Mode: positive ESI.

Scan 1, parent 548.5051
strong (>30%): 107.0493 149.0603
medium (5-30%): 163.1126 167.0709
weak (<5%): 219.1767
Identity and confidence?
[M+NH4]+ of C35H62O3; probably Irganox 1076, CCCCCCCCCCCCCCCCCCOC(=O)CCc1cc(C(C)(C)C)c(O)c(C(C)(C)C)c1 or a near isomer. Likely class: Fatty Acyls. Confidence 0.81. tR 23.2 min.
Candidates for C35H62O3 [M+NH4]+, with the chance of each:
- Irganox 1076, CCCCCCCCCCCCCCCCCCOC(=O)CCc1cc(C(C)(C)C)c(O)c(C(C)(C)C)c1 0.81
- other 0.19
Peak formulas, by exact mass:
- 107.0493: C7H7O+
- 149.0603: C9H9O2+
- 163.1126: C11H15O+
- 167.0709: C9H11O3+

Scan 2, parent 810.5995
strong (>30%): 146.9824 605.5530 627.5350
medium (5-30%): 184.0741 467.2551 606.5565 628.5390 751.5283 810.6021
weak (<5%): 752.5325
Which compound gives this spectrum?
Composition C44H86NNaO8P+; not identified further. This scan alone may not settle the call. Confidence 0.92. tR 21.8 min.
Peak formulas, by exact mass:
- 146.9824: C2H5NaO4P+
- 467.2551: C23H41NaO6P+
- 605.5530: C39H73O4+
- 751.5283: C41H77NaO8P+
- 810.6021: C44H86NNaO8P+ precursor

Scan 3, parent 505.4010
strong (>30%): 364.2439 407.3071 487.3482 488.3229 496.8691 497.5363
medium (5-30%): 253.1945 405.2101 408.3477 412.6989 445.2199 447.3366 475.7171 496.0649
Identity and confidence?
Ion formula probably C30H53N2O4+. This scan alone may not settle the call. tR 22.1 min.

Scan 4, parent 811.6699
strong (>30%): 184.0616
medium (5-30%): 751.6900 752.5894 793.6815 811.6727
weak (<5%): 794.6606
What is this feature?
Ion formula probably C47H92N2O6P+. This scan alone may not settle the call. tR 22.4 min.

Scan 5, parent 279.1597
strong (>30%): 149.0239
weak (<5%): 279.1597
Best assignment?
C16H23O4+; most likely C16H22O4 as [M+H]+. No structure assigned. Likely class: Benzene and substituted derivatives. This scan alone may not settle the call. Confidence 0.79. tR 21.8 min.
Candidates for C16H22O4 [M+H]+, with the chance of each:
- Dibutyl phthalate, CCCCOC(=O)c1ccccc1C(=O)OCCCC 0.30
- Diisobutyl phthalate, CC(C)COC(=O)c1ccccc1C(=O)OCC(C)C 0.05
- Octyl hydrogen phthalate, CCCCCCCCOC(=O)c1ccccc1C(=O)O 0.04
- other 0.61
Peak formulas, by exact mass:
- 149.0239: C8H5O3+
- 279.1597: C16H23O4+ precursor

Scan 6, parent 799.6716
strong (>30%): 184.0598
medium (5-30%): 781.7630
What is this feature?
Ion formula probably C46H92N2O6P+. This scan alone may not settle the call. tR 22.5 min.

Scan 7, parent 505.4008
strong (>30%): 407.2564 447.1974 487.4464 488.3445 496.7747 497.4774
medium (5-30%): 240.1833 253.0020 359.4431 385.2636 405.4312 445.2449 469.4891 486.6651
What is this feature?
Ion formula probably C30H53N2O4+. This scan alone may not settle the call. tR 23.4 min.

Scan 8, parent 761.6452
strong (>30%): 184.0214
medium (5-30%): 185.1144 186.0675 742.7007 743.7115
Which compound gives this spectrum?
Ion formula probably C43H88N2O6P+. What was isolated is the M+2 isotope of that ion. tR 22.0 min.

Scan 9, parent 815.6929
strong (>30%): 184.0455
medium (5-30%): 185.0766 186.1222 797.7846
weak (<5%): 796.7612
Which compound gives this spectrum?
Ion formula probably C47H94N2O6P+. What was isolated is the M+2 isotope of that ion. tR 23.0 min.

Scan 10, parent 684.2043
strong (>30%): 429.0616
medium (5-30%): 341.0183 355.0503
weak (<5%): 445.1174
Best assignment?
Likely siloxane background ion. This scan alone may not settle the call. Confidence 0.93. tR 21.7 min.

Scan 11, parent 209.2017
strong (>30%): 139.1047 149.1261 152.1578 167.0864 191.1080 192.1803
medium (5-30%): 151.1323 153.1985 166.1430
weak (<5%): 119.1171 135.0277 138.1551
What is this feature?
Composition C13H25N2+; not identified further. This scan alone may not settle the call. tR 23.4 min.

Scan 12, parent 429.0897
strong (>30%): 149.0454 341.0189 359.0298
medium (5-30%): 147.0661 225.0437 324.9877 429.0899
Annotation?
Likely siloxane background ion. Confidence 0.95. tR 21.6 min.

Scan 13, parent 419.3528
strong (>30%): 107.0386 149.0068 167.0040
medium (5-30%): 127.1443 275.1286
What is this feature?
Ion formula probably C27H47O3+. This scan alone may not settle the call. Some main peaks are unassigned, so the spectrum may be mixed. tR 23.3 min.

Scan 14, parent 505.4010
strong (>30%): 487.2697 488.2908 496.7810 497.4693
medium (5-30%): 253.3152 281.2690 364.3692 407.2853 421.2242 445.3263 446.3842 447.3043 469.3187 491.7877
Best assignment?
Ion formula probably C30H53N2O4+. This scan alone may not settle the call. tR 22.4 min.

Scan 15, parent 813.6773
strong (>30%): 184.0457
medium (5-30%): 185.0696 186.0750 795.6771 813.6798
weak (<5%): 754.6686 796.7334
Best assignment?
Ion formula probably C47H92N2O6P+. What was isolated is the M+2 isotope of that ion. tR 22.1 min.

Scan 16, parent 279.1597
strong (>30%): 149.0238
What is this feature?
C16H23O4+; most likely C16H22O4 as [M+H]+. No structure assigned. Likely class: Benzene and substituted derivatives. Confidence 0.77. tR 23.3 min.
Candidates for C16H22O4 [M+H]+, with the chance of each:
- Dibutyl phthalate, CCCCOC(=O)c1ccccc1C(=O)OCCCC 0.27
- Diisobutyl phthalate, CC(C)COC(=O)c1ccccc1C(=O)OCC(C)C 0.06
- Octyl hydrogen phthalate, CCCCCCCCOC(=O)c1ccccc1C(=O)O 0.05
- other 0.62
Peak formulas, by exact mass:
- 149.0238: C8H5O3+

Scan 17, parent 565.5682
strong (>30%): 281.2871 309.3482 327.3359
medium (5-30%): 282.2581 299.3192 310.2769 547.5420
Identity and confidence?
Composition C36H73N2O2+; not identified further. This scan alone may not settle the call. Some main peaks are unassigned, so the spectrum may be mixed. tR 22.7 min.

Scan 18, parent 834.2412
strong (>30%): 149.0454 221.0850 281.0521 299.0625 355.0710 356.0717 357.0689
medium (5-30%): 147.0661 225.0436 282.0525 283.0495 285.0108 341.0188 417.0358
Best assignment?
Small ions: 149.0454 C5H9O5+, 147.0661 C6H11O4+. tR 23.4 min.

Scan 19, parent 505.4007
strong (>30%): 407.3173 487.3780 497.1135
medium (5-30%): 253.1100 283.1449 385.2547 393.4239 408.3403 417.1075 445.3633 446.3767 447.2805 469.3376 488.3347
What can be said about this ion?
Ion formula probably C30H53N2O4+. This scan alone may not settle the call. tR 22.8 min.

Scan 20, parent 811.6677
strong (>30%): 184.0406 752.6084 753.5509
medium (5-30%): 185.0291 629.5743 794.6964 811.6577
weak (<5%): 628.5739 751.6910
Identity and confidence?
C47H92N2O6P+; most likely C47H91N2O6P as [M+H]+. No structure assigned. Likely class: Sphingolipids. This scan alone may not settle the call. Confidence 0.72. tR 22.0 min.
Peak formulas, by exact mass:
- 184.0406: C11H6NO2+
- 752.6084: C45H85O6P+•

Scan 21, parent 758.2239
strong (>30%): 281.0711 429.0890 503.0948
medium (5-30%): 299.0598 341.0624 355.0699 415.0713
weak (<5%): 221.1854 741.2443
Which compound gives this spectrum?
Likely siloxane background ion. Confidence 0.95. tR 22.8 min.

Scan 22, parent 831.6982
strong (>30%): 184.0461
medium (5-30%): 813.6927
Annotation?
Ion formula probably C47H96N2O7P+. This scan alone may not settle the call. tR 22.4 min.

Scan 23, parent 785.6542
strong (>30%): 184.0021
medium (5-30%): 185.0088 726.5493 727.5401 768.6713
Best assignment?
Probably SM 40:2;O2, C45H89N2O6P, as [M+H]+. Confidence 0.84. tR 21.9 min.
Peak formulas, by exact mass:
- 184.0021: C3H7NO6P+

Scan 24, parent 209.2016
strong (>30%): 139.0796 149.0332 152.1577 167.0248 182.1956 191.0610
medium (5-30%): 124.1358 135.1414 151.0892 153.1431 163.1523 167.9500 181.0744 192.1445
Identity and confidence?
Composition C13H25N2+; not identified further. This scan alone may not settle the call. tR 22.4 min.

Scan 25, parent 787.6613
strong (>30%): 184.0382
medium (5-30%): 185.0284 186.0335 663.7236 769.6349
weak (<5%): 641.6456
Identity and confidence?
A weak lead: SM 40:2;O2, C45H89N2O6P, [M+H]+. What was isolated is the M+2 isotope of that ion. Confidence 0.62. tR 22.2 min.

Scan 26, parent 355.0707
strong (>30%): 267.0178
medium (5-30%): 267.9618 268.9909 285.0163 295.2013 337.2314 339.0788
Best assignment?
Likely siloxane background ion. This scan alone may not settle the call. Confidence 0.93. tR 21.6 min.

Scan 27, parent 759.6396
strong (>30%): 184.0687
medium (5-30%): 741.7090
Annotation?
Composition C43H88N2O6P+; not identified further. This scan alone may not settle the call. tR 22.0 min.

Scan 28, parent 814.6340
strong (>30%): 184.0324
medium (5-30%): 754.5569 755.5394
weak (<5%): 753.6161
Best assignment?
Ion formula probably C46H89NO8P+. This scan alone may not settle the call. Confidence 0.79. tR 21.9 min.

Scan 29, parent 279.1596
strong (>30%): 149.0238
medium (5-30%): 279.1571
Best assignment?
C16H23O4+; most likely C16H22O4 as [M+H]+. No structure assigned. Likely class: Benzene and substituted derivatives. Confidence 0.77. tR 22.2 min.
Candidates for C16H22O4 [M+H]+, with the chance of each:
- Dibutyl phthalate, CCCCOC(=O)c1ccccc1C(=O)OCCCC 0.27
- Diisobutyl phthalate, CC(C)COC(=O)c1ccccc1C(=O)OCC(C)C 0.06
- Octyl hydrogen phthalate, CCCCCCCCOC(=O)c1ccccc1C(=O)O 0.05
- other 0.62
Peak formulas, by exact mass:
- 149.0238: C8H5O3+
- 279.1571: C16H23O4+ precursor

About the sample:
Instrument: LTQ Velos ETD
Run type: pooled QC
Method: lipidomics LC-MS/MS positive mode
Study: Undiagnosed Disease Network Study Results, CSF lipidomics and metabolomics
